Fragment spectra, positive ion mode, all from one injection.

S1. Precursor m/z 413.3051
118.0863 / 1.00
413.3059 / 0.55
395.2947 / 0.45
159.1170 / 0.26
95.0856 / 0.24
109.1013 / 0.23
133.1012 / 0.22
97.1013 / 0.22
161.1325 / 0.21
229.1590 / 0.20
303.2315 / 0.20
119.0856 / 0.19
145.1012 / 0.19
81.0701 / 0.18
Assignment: The ion is C27H41O3+. Likely class: Steroids and steroid derivatives. RT 255 s.
Ranked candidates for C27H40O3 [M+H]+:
Calcipotriol, C=C1C(=CC=C2CCCC3(C)C2CCC3C(C)C=CC(O)C2CC2)CC(O)CC1O: 10%
other: 90%
Assigned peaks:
413.3059 = C27H41O3+ (precursor)
395.2947 = C27H39O2+ (H2O lost)
303.2315 = C20H31O2+ (C7H10O lost)
229.1590 = C16H21O+ (C11H20O2 lost)
161.1325 = C12H17+
159.1170 = C12H15+
145.1012 = C11H13+
119.0856 = C9H11+
109.1013 = C8H13+
97.1013 = C7H13+
95.0856 = C7H11+
81.0701 = C6H9+

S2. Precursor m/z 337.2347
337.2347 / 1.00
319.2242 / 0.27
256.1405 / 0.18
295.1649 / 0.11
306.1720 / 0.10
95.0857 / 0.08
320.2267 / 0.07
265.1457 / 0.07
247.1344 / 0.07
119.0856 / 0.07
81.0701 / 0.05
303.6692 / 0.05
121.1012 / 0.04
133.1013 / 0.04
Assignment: Neutral losses: H2O to 319.2242. Low-mass fragments fit 119.0856 C9H11+, 95.0857 C7H11+, 81.0701 C6H9+. No formula scored well. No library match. RT 253 s.

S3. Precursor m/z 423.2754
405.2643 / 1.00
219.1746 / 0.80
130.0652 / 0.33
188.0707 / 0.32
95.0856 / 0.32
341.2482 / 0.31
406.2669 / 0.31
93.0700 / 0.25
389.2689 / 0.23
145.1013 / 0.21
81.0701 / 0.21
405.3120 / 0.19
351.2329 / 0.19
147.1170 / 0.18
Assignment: Best ion formula, uncertain: C24H39O6+. This scan alone may not settle the call. RT 254 s.
Assigned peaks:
405.2643 = C24H37O5+ (H2O lost)
351.2329 = C24H31O2+ (H8O4 lost)
341.2482 = C23H33O2+ (CH6O4 lost)
219.1746 = C15H23O+
147.1170 = C11H15+
145.1013 = C11H13+
95.0856 = C7H11+
93.0700 = C7H9+
81.0701 = C6H9+

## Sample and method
Species: Mus musculus
Mass spectrometer: Q Exactive
Preparation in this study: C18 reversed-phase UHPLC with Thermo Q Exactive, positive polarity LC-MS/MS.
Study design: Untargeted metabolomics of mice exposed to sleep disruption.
Strain: C57BL/6N
Treatment: sleep disruption (group not specified)
Method: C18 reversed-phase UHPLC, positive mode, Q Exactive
Data set: ONR MouseStudy
